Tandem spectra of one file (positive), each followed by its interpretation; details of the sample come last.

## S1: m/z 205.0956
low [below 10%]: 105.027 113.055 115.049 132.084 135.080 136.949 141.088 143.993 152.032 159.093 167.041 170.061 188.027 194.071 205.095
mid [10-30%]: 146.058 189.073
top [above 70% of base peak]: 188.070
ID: Likely Tryptophan, NC(Cc1c[nH]c2ccccc12)C(=O)O (C11H12N2O2, [M+H]+). This scan alone may not settle the call. Confidence 0.71. Elutes at 1.4 min.
Assigned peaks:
  205.095 = C11H13N2O2+ (precursor)
  188.070 = C11H10NO2+ (NH3 lost)
  146.058 = C9H8NO+ (C2H5NO lost)
  135.080 = C9H11O+ (C2H2N2O lost)
Possible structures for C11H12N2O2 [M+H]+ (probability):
  Tryptophan, NC(Cc1c[nH]c2ccccc12)C(=O)O: 71%
  something else: 29%

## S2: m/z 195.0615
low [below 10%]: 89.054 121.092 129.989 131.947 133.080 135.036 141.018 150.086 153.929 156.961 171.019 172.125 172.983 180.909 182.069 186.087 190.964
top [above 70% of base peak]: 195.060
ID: Ion formula probably C8H12NaO4+. This scan alone may not settle the call. Elutes at 1.9 min.

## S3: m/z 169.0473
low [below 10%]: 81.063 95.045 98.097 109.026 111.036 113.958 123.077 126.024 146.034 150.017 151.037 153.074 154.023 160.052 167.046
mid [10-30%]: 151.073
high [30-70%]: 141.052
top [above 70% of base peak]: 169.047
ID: Ion formula probably C6H10NaO4+. This scan alone may not settle the call. Confidence 0.69. Elutes at 2.1 min.
Assigned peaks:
  169.047 = C6H10NaO4+ (precursor)
  151.037 = C6H8NaO3+ (H2O lost)
  141.052 = C5H10NaO3+ (CO lost)
  109.026 = C4H6NaO2+ (C2H4O2 lost)
  95.045 = C4H8NaO+ (C2H2O3 lost)

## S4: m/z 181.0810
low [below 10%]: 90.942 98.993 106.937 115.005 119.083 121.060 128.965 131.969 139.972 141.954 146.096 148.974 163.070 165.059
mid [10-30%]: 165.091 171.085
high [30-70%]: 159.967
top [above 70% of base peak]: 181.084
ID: Mass differences fit H2O to 163.070. Elutes at 1.6 min.

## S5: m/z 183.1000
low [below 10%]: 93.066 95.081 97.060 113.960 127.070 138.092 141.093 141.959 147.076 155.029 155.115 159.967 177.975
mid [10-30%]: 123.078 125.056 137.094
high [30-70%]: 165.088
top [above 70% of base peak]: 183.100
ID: Ion formula probably C10H15O3+. Elutes at 2.1 min.

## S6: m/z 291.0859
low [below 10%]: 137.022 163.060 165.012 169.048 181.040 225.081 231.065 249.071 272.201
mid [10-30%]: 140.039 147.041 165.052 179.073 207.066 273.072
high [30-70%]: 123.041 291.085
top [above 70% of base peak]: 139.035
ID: The ion is C15H15O6+. This scan alone may not settle the call. Some main peaks are unassigned, so the spectrum may be mixed. Elutes at 2.1 min.

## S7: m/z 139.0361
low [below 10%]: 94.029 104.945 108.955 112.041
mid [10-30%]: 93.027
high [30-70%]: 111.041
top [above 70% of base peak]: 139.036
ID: The ion is C5H8NaO3+. This scan alone may not settle the call. Confidence 0.98. Elutes at 1.4 min.
Assigned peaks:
  139.036 = C5H8NaO3+ (precursor)
  111.041 = C4H8NaO2+ (CO lost)
Possible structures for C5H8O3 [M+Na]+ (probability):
  5-oxopentanoate, O=CCCCC(=O)O: 8%
  cyclobutanecarboperoxoic acid, O=C(OO)C1CCC1: 6%
  methyl 1-hydroxycyclopropane-1-carboxylate, COC(=O)C1(O)CC1: 6%
  3-oxobutyl formate, CC(=O)CCOC=O: 3%
  something else: 77%

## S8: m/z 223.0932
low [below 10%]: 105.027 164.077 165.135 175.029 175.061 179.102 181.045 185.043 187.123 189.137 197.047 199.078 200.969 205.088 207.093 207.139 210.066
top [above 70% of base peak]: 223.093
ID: Ion formula probably C10H16NaO4+. This scan alone may not settle the call. Elutes at 2.1 min.

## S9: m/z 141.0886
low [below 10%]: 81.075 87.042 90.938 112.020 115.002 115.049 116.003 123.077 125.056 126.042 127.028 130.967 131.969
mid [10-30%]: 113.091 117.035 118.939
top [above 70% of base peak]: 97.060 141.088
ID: Ion formula probably C6H14NaO2+. This scan alone may not settle the call. Confidence 0.76. Elutes at 1.0 min.
Assigned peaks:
  141.088 = C6H14NaO2+ (precursor)
  125.056 = C5H10NaO2+ (CH4 lost)
  123.077 = C6H12NaO+ (H2O lost)
  97.060 = C4H10NaO+ (C2H4O lost)
Possible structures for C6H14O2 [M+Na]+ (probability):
  2-Butoxyethanol, CCCCOCCO: 15%
  something else: 85%

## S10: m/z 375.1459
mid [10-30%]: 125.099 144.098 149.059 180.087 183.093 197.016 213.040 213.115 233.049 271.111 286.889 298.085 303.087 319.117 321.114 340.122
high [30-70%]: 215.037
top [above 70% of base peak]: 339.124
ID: Ranked ion formulas (unconfirmed): C19H24N2O4P+ (76% of fragment height). Mass differences fit 2 H2O to 339.124, 3 H2O to 321.114. Elutes at 1.5 min.

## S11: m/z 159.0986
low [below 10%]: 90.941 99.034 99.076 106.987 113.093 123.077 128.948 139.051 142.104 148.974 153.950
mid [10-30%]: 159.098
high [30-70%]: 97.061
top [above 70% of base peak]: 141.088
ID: Ion formula probably C6H16NaO3+. This ion alone may not settle the call. Confidence 0.60. Elutes at 1.8 min.
Assigned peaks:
  159.098 = C6H16NaO3+ (precursor)
  141.088 = C6H14NaO2+ (H2O lost)
  97.061 = C4H10NaO+ (C2H6O2 lost)

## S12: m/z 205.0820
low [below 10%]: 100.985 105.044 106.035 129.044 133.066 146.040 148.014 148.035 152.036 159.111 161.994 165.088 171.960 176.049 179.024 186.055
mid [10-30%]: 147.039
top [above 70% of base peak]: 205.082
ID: Ion formula probably C10H14NaO3+. This scan alone may not settle the call. Elutes at 2.0 min.

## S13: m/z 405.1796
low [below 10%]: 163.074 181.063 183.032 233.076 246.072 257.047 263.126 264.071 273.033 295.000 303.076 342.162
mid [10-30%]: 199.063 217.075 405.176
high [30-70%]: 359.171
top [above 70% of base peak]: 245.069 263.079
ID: Ion formula probably C24H25N2O4+. This scan alone may not settle the call. Confidence 0.76. Elutes at 1.5 min.
Assigned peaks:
  405.176 = C24H25N2O4+ (precursor)
  359.171 = C23H23N2O2+ (CH2O2 lost)
  303.076 = C18H11N2O3+ (C6H14O lost)
  263.126 = C15H19O4+ (C9H6N2 lost)
  263.079 = C16H11N2O2+ (C8H14O2 lost)
  245.069 = C16H9N2O+ (C8H16O3 lost)
  217.075 = C15H9N2+ (C9H16O4 lost)
  181.063 = C13H9O+
  163.074 = C10H11O2+

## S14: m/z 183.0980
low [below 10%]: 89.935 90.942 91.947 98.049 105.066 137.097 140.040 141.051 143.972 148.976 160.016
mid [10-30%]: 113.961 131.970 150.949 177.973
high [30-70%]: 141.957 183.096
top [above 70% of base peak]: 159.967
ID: Likely inorganic or metal-containing ion. Confidence 0.80. Elutes at 1.4 min.

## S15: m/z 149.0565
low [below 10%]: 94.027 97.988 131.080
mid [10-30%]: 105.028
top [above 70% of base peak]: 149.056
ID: Ion formula probably C7H10NaO2+. This scan alone may not settle the call. Elutes at 1.7 min.

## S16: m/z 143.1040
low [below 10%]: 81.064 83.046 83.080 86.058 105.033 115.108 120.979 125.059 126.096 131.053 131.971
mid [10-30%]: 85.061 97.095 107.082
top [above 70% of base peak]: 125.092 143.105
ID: Ion formula probably C6H16NaO2+. This ion alone may not settle the call. Confidence 0.86. Elutes at 1.4 min.
Assigned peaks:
  143.105 = C6H16NaO2+ (precursor)
  125.092 = C6H14NaO+ (H2O lost)
  83.046 = C3H8NaO+ (C3H8O lost)

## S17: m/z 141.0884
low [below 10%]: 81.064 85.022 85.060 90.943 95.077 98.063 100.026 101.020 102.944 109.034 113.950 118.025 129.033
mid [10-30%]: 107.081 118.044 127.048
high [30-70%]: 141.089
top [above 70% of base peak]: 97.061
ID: Ion formula probably C6H14NaO2+. This scan alone may not settle the call. Confidence 0.76. Elutes at 1.7 min.
Assigned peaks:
  141.089 = C6H14NaO2+ (precursor)
  97.061 = C4H10NaO+ (C2H4O lost)
Possible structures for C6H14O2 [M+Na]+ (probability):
  2-Butoxyethanol, CCCCOCCO: 15%
  something else: 85%

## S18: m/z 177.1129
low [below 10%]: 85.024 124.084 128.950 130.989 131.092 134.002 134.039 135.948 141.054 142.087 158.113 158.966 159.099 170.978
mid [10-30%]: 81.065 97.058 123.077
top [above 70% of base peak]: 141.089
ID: Likely formula C8H16O4 ([M+H]+, ion C8H17O4+). This scan alone may not settle the call. Confidence 0.82. Elutes at 1.1 min.
Assigned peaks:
  159.099 = C8H15O3+ (H2O lost)
  141.089 = C8H13O2+ (2 H2O lost)

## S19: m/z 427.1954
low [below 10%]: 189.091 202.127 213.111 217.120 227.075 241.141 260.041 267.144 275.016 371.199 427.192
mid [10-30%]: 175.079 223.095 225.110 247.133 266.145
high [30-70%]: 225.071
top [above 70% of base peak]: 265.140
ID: Likely formula C21H30O9 ([M+H]+, ion C21H31O9+). This scan alone may not settle the call. Confidence 0.74. Elutes at 2.2 min.
Assigned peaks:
  427.192 = C21H31O9+ (precursor)
  265.140 = C15H21O4+ (C6H10O5 lost)
  247.133 = C15H19O3+ (C6H12O6 lost)
  241.141 = C13H21O4+ (C8H10O5 lost)
  225.110 = C12H17O4+
  223.095 = C12H15O4+
  217.120 = C14H17O2+
  213.111 = C11H17O4+
  189.091 = C12H13O2+

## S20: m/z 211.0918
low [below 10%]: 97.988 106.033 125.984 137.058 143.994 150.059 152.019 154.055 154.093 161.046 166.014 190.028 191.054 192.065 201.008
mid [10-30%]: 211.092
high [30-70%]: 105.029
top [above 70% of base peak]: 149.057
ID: Ion formula probably C9H16NaO4+. This scan alone may not settle the call. Confidence 0.75. Elutes at 0.9 min.

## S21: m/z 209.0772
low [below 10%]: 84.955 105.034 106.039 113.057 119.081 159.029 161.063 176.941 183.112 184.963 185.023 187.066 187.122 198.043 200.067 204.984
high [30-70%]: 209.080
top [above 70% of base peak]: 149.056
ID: Ion formula probably C9H14NaO4+. This scan alone may not settle the call. Confidence 0.82. Elutes at 1.1 min.
Assigned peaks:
  149.056 = C7H10NaO2+ (C2H4O2 lost)
  113.057 = C4H10NaO2+ (C5H4O2 lost)
  105.034 = C7H5O+ (C2H9NaO3 lost)

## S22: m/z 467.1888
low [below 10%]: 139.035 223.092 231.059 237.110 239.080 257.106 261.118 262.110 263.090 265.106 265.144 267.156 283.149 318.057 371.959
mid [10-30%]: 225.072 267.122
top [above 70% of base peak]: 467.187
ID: Ion formula probably C21H32NaO10+. This ion alone may not settle the call. Confidence 0.58. Elutes at 2.2 min.
Assigned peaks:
  467.187 = C21H32NaO10+ (precursor)
  283.149 = C13H24NaO5+ (C8H8O5 lost)
  265.144 = C15H21O4+
  225.072 = C9H14NaO5+
  223.092 = C10H16NaO4+
  139.035 = C5H8NaO3+

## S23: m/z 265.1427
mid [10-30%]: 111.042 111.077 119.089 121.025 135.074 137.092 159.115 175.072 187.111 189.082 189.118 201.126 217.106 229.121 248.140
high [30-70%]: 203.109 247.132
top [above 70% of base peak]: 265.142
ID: The ion is C15H21O4+. Elutes at 2.2 min.

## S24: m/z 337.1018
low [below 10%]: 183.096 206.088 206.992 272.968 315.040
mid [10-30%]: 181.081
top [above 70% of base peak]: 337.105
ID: Ion formula probably C18H18NaO5+. This ion alone may not settle the call. Elutes at 1.7 min.

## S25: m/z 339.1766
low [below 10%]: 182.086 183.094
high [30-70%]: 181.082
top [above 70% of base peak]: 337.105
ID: Ion formula probably C16H28NaO6+. Some main peaks are unassigned, so the spectrum may be mixed. Elutes at 1.8 min.

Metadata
Species: Homo sapiens
Acquired on: maXis
Clinical group: healthy
Material: skin
Data set: DrugMetabolism
Keywords: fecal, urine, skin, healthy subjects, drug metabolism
